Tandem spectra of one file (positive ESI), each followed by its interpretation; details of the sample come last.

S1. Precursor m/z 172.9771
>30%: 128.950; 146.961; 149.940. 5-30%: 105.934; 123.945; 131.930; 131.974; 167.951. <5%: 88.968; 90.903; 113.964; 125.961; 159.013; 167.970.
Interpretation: Likely inorganic or metal-containing ion. Estimated probability 0.80. RT 0.8 min.

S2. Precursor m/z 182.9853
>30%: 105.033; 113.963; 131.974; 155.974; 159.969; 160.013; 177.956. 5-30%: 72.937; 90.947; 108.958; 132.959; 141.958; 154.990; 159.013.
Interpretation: Likely inorganic or metal-containing ion. Estimated probability 0.80. RT 0.7 min.

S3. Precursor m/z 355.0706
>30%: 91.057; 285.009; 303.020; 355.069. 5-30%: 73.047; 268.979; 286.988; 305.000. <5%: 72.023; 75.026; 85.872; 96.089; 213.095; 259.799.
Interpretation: Likely siloxane background ion. This scan alone may not settle the call. Estimated probability 0.84. RT 0.3 min.

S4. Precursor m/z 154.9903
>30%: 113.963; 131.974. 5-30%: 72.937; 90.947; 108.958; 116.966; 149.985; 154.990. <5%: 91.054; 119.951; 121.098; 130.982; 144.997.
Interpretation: Likely inorganic or metal-containing ion. Estimated probability 0.80. RT 0.7 min.

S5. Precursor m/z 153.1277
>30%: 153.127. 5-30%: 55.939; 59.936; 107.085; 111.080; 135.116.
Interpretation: Neutral losses: H2O to 135.116, C3H6 to 111.080, C2H6O to 107.085. C10H17O+; most likely C10H16O as [M+H]+. No structure assigned. Estimated probability 0.74. RT 0.1 min.
Chance of each structure for C10H16O [M+H]+: 38% Piperitone, CC1=CC(=O)C(C(C)C)CC1; 11% 5-Isopropenyl-2-methyl-2-vinyltetrahydrofuran, C=CC1(C)CCC(C(=C)C)O1; 3% 4-Allyl-1,6-heptadiene-4-ol, C=CCC(O)(CC=C)CC=C; 48% none of these

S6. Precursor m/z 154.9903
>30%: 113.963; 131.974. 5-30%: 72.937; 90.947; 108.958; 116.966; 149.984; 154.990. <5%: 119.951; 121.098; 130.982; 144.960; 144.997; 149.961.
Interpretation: Likely inorganic or metal-containing ion. Estimated probability 0.80. RT 0.9 min.

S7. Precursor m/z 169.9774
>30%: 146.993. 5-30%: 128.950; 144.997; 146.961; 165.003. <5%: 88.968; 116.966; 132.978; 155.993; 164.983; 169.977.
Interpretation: Likely inorganic or metal-containing ion. This scan alone may not settle the call. Estimated probability 0.78. RT 0.7 min.

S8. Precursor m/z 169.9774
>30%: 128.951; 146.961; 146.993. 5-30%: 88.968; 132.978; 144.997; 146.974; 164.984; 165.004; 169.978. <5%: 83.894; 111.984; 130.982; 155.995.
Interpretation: Likely inorganic or metal-containing ion. This scan alone may not settle the call. Estimated probability 0.78. RT 0.9 min.

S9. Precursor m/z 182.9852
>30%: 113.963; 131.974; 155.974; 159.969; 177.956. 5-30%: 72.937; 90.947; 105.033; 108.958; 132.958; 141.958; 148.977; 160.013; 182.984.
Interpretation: Likely inorganic or metal-containing ion. Estimated probability 0.80. RT 0.9 min.

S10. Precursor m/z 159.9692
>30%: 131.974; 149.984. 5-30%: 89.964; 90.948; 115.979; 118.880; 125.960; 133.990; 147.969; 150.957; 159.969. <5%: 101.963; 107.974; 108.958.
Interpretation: Likely inorganic or metal-containing ion. Estimated probability 0.80. RT 0.8 min.

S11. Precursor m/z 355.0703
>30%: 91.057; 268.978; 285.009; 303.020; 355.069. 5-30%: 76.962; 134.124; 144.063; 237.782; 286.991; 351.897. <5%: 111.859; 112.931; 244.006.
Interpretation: Likely siloxane background ion. This scan alone may not settle the call. Estimated probability 0.92. RT 0.2 min.

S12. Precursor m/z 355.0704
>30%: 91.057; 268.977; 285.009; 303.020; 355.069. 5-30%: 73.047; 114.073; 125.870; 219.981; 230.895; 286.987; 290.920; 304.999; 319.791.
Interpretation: Likely siloxane background ion. This scan alone may not settle the call. Estimated probability 0.93. RT 0.1 min.

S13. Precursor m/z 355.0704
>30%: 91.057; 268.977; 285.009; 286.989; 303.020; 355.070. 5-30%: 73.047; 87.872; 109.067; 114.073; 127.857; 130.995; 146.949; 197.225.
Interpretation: Likely siloxane background ion. This scan alone may not settle the call. Estimated probability 0.91. RT 0.0 min.

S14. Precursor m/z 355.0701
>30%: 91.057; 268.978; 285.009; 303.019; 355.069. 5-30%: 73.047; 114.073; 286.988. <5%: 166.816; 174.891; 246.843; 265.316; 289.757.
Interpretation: Likely siloxane background ion. This scan alone may not settle the call. Estimated probability 0.93. RT 0.5 min.

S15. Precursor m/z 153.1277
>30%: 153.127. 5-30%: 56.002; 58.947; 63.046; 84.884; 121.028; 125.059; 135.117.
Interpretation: Neutral losses: H2O to 135.117. Composition C10H17O+; not identified further. This scan alone may not settle the call. RT 0.4 min.

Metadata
Acquired on: LTQ Orbitrap Elite
Run type: blank
Title: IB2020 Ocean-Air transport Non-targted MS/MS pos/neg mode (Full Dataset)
